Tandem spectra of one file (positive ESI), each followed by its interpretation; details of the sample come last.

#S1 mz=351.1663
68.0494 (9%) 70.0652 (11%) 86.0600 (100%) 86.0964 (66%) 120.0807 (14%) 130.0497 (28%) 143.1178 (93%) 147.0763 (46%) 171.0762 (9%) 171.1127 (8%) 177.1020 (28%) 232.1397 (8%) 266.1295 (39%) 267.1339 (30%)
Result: Tentative composition C16H23N4O5+. The spectrum may be mixed. Observed at 165 s. Collision energy 30.
Peak formulas, by exact mass: 267.1339 C13H19N2O4+ (loss of C3H4N2O) | 177.1020 C10H13N2O+ (loss of C6H10N2O4) | 171.1127 C8H15N2O2+ (loss of C8H8N2O3) | 171.0762 C7H11N2O3+ (loss of C9H12N2O2) | 147.0763 C5H11N2O3+ | 143.1178 C7H15N2O+ | 130.0497 C5H8NO3+ | 120.0807 C8H10N+ | 86.0964 C5H12N+ | 86.0600 C4H8NO+ | 70.0652 C4H8N+ | 68.0494 C4H6N+

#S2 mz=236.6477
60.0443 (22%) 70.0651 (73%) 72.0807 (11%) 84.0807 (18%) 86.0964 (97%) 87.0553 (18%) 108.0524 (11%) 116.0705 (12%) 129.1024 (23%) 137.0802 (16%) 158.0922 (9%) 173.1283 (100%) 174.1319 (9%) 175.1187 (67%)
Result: Formula: undetermined. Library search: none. The spectrum may be mixed. Observed at 159 s. Collision energy 30.

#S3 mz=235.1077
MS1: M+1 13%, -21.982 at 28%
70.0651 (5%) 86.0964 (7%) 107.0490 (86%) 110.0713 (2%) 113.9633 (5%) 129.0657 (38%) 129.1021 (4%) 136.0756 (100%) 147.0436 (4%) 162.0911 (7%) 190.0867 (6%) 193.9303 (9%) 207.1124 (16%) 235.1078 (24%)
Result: Tentatively cyclo(L-Tyr-Ala), CC1NC(=O)C(Cc2ccc(O)cc2)NC1=O or a related isomer (C12H14N2O3, [M+H]+). Likely class: Carboxylic acids and derivatives. Observed at 157 s. Collision energy 30.
Peak formulas, by exact mass: 235.1078 precursor | 207.1124 C11H15N2O2+ (loss of CO) | 190.0867 C11H12NO2+ (loss of CH3NO) | 162.0911 C10H12NO+ (loss of C2H3NO2) | 136.0756 C8H10NO+ (loss of C4H5NO2) | 129.0657 C5H9N2O2+ (loss of C7H6O) | 107.0490 C7H7O+ (loss of C5H8N2O2) | 70.0651 C4H8N+ (loss of C8H7NO3)
Structure candidates for C12H14N2O3 [M+H]+, most likely first: cyclo(L-Tyr-Ala), CC1NC(=O)C(Cc2ccc(O)cc2)NC1=O (69%) | CC(O)C1=NC(Cc2ccc(O)cc2)C(=O)N1 (in silico) (3%) | something else (28%)

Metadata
Organism or sample type: Lacticaseibacillus casei
Instrument: Thermo Orbitrap Exploris 120
Material: bacterial cells
Time: 2 hours
Dose: 1.5 mM
Treatment: hydrogen peroxide oxidative stress
Medium: MRS
Genotype: evolved strain
Method: positive ion mode, reversed phase
Dataset: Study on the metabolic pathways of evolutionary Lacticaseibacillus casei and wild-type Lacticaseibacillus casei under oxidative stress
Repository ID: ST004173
